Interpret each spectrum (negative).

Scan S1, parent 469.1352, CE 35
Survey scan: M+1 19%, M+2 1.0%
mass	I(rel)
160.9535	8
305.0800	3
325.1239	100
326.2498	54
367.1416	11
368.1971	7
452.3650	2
Ion formula C21H25O12-; adduct and structure open. A better scan would help confirm this. Much of the strong signal is not assigned to this ion. Retention 2625 s.

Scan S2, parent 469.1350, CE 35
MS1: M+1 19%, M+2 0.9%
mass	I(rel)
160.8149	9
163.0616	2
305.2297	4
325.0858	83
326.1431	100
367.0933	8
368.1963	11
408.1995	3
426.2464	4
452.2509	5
Ion formula C21H25O12-; adduct and structure open. A better scan would help confirm this. Much of the strong signal is not assigned to this ion. Retention 2626 s.

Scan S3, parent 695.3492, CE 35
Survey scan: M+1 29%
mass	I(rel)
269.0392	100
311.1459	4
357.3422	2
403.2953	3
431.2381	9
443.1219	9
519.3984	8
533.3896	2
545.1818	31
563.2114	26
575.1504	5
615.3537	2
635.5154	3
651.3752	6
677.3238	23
Tentative formulas, best first: C43H49F2N2O2S- (score 0.26, explains 62%). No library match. Retention 2638 s.

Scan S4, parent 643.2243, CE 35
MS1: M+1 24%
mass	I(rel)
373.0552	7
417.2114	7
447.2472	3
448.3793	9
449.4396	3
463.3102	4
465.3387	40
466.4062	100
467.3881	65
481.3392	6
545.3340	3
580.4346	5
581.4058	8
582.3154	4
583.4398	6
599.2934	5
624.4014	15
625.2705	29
Ion formula probably C29H39O16-. Much of the strong signal is not assigned to this ion. Retention 2629 s.

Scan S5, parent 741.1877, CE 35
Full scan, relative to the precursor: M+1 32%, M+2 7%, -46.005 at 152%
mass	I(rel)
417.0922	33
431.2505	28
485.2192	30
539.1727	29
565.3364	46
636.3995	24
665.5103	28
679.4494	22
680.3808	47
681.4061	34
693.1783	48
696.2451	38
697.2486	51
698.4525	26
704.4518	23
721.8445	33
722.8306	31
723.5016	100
Ion formula probably C32H37O20-. Much of the strong signal is not assigned to this ion. Retention 2640 s.

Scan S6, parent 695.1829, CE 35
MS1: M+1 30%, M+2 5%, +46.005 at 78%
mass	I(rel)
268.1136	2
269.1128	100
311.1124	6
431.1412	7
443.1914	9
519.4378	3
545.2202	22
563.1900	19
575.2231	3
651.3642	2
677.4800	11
Ion formula probably C31H35O18-. This ion alone may not settle the call. Much of the strong signal is not assigned to this ion. Retention 2641 s.

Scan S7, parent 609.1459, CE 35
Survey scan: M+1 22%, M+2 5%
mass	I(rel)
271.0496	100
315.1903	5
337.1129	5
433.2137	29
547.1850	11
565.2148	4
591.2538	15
Ion formula C27H29O16-; adduct and structure open. A better scan would help confirm this. Much of the strong signal is not assigned to this ion. Retention 2637 s.

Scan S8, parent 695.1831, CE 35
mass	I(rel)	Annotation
269.0458	100	C15H9O5-
311.1719	6
431.2076	10	C24H31O7-
443.2047	8
519.4960	5
545.2636	27
563.1511	20
575.2348	4
651.2948	4
677.3221	14
Ion formula probably C31H35O18-. This ion alone may not settle the call. Confidence 0.79. The spectrum may be mixed. Retention 2640 s.

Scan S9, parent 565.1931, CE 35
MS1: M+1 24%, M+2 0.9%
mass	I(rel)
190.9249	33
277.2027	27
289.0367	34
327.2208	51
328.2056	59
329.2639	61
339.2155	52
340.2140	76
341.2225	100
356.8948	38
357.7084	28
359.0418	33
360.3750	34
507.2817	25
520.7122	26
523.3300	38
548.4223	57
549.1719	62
Tentative formulas, best first: C22H38N4O7PS2- (score 0.14, explains 65%). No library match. Retention 2629 s.

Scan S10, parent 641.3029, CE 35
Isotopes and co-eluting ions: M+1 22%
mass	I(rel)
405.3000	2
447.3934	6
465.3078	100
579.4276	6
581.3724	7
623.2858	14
Tentative formulas, best first: C28H49O16- (score 0.79, explains 46%). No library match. Retention 2624 s.

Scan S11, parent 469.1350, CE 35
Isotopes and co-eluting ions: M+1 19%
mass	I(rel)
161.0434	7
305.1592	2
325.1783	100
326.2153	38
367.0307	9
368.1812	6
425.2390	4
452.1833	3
Ion formula C21H25O12-; adduct and structure open. A better scan would help confirm this. Much of the strong signal is not assigned to this ion. Retention 2628 s.

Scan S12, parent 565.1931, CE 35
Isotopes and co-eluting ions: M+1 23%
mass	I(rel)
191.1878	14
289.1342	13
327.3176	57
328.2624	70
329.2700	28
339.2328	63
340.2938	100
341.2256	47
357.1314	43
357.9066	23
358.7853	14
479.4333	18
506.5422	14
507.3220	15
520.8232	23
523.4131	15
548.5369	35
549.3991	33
Ion formula probably C27H33O13-. Much of the strong signal is not assigned to this ion. Retention 2627 s.

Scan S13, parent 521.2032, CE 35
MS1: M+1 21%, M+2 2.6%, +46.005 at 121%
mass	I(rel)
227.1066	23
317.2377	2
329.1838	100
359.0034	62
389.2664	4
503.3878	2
Tentative formulas, best first: C20H34N4O10P- (score 0.08, explains 52%). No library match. Retention 2631 s.

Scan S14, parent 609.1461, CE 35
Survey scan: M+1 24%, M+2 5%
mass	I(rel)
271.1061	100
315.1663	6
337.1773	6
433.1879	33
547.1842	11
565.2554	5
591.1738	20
Ion formula C27H29O16-; adduct and structure open. A better scan would help confirm this. Retention 2635 s.

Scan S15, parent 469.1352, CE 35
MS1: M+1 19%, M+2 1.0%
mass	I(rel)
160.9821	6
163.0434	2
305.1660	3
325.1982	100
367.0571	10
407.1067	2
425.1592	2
Ion formula C21H25O12-; adduct and structure open. A better scan would help confirm this. Much of the strong signal is not assigned to this ion. Retention 2624 s.

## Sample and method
Listed for the study as a whole: Petroselinum crispum, blank sample
Acquired on: LTQ-FT (Thermo Fisher Scientific)
Run details: tissue: shoot; treatment: greenhouse grown, 34S labeled; cultivar: Paramount; organism: Petroselinum crispum
Data set: LC-MS analysis of parsley
Accession: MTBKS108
